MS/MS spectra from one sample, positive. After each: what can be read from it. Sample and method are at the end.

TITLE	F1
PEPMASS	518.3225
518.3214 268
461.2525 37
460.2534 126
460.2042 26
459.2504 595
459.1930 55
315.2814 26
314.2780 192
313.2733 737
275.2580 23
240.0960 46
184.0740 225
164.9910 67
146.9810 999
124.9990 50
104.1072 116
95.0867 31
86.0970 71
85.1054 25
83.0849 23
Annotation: A weak lead: LPC 16:0, C24H50NO7P, [M+Na]+. Estimated probability 0.69. Observed at 380 s.
Assigned peaks: 518.3214 = C24H50NNaO7P+ (precursor); 313.2733 = C19H37O3+; 146.9810 = C2H5NaO4P+; 104.1072 = C5H14NO+; 86.0970 = C5H12N+

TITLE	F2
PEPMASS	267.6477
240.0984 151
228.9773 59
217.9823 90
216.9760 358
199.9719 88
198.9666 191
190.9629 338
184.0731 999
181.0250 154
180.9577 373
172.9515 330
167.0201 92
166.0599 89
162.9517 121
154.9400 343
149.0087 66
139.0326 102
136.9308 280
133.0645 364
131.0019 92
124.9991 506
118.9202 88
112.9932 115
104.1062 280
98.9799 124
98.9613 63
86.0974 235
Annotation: Reads as inorganic or metal-containing ion. A better scan would help confirm this. Estimated probability 0.78. Observed at 380 s.

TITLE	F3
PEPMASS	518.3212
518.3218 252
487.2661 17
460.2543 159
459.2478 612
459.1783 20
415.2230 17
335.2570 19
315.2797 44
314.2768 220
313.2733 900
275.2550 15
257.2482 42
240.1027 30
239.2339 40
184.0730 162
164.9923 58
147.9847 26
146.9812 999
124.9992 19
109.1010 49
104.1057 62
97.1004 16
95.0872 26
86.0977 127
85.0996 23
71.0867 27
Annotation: A weak lead: LPC 16:0, C24H50NO7P, [M+Na]+. Estimated probability 0.69. Observed at 381 s.
Assigned peaks: 518.3218 = C24H50NNaO7P+ (precursor); 459.2478 = C21H41NaO7P+; 313.2733 = C19H37O3+; 164.9923 = C2H7NaO5P+; 146.9812 = C2H5NaO4P+; 109.1010 = C8H13+

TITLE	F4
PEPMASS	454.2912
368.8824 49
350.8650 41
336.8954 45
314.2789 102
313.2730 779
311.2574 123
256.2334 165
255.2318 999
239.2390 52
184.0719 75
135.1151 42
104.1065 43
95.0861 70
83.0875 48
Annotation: Ion formula probably C21H45NO7P+. A better scan would help confirm this. Estimated probability 0.71. Observed at 377 s.
Assigned peaks: 313.2730 = C19H37O3+; 311.2574 = C19H35O3+; 255.2318 = C16H31O2+; 104.1065 = C5H14NO+; 95.0861 = C7H11+

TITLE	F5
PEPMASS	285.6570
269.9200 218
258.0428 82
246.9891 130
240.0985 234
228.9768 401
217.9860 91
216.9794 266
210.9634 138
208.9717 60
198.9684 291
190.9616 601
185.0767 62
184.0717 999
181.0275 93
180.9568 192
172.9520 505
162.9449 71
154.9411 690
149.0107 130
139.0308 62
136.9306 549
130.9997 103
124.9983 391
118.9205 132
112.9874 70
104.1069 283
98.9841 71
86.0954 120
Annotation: Reads as inorganic or metal-containing ion. A better scan would help confirm this. Estimated probability 0.75. Observed at 381 s.

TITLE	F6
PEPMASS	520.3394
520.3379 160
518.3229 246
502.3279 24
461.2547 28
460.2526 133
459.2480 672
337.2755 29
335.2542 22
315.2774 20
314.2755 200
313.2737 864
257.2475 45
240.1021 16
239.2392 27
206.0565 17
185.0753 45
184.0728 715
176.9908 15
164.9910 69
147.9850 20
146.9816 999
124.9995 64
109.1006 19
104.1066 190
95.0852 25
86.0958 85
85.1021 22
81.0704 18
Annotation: Composition C26H51NO7P+; not identified further. Observed at 378 s.

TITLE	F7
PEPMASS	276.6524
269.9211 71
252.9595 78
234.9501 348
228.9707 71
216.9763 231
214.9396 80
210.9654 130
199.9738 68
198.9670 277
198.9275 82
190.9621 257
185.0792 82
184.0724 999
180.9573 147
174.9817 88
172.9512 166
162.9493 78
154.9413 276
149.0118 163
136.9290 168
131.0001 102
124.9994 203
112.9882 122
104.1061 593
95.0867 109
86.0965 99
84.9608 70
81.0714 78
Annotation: Reads as inorganic or metal-containing ion. A better scan would help confirm this. Estimated probability 0.78. Observed at 386 s.

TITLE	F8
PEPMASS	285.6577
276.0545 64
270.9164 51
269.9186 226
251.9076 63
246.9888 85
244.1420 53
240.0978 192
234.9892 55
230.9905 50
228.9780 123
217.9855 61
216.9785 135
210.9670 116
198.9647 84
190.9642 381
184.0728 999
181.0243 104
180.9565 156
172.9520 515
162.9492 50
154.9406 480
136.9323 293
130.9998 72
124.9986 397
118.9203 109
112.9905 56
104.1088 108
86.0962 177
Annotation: Reads as inorganic or metal-containing ion. A better scan would help confirm this. Estimated probability 0.78. Observed at 380 s.

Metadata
Organism or sample type: Mus musculus
Instrument: impact
Preparation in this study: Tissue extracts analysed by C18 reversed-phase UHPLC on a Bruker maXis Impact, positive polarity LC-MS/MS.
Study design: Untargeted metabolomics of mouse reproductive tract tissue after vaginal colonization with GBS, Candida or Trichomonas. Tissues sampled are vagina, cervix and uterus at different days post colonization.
Material: vagina
Method: C18 RP-UHPLC positive maXis Impact
Treatment: Candida colonization
Accession: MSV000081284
